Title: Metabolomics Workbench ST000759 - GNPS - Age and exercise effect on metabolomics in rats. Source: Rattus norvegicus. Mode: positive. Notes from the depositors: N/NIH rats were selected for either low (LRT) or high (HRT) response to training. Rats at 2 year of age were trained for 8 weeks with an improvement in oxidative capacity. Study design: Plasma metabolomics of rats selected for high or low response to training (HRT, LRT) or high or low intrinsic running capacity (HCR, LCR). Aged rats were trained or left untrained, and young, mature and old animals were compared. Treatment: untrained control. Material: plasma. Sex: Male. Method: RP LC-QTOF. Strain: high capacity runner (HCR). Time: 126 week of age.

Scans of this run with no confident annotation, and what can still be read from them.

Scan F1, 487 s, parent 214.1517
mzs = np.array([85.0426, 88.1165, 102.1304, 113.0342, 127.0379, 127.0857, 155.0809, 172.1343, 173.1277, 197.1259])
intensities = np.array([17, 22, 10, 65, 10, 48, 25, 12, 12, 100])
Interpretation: Neutral losses: NH3 to 197.1259. Formula: undetermined. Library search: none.

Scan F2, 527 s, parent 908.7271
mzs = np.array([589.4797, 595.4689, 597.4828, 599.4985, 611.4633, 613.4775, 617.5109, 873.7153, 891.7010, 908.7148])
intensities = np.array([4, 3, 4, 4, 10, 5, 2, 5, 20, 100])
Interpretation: Ion formula probably C55H99NNaO7+. This ion alone may not settle the call.

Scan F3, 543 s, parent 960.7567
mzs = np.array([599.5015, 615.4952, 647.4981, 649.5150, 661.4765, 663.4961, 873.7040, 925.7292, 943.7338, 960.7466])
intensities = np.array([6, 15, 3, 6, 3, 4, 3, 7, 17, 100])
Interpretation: Neutral losses: NH3 to 943.7338, H2O + NH3 to 925.7292. Formula: undetermined. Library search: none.
